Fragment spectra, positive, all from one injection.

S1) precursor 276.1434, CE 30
235.1694 100
206.8897 48
195.1015 62 C11H15O3+ loss of CH7NO3
155.0694 78
153.0922 50 C9H13O2+ loss of C3H9NO4
139.0756 77 C8H11O2+ loss of C4H11NO4
116.0711 71
107.0849 41
71.0863 53 C5H11+
58.0660 72
Result: The ion is C12H22NO6+. A better scan would help confirm this. Observed at 376 s.

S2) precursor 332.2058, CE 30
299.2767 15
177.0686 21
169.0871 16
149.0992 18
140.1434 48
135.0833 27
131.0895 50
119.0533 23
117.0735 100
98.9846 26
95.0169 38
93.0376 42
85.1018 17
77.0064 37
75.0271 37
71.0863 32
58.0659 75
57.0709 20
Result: Low-mass fragments fit 140.1434 C9H18N+, 85.1018 C6H13+, 71.0863 C5H11+, 58.0659 C3H8N+. No confident formula. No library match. Observed at 376 s.

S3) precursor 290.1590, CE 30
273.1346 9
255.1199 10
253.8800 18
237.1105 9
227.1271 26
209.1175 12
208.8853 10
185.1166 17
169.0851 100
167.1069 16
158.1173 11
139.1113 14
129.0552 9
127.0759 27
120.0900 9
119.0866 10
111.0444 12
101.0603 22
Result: The ion is C13H24NO6+. A better scan would help confirm this. Observed at 376 s.

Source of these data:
Organism: Homo sapiens
Mass spectrometer: Agilent 6545 QTOF
Genotype: control (empty vector)
Extract: 80% methanol
Material: breast cancer cells
Strain: MDA-MB-231
Sample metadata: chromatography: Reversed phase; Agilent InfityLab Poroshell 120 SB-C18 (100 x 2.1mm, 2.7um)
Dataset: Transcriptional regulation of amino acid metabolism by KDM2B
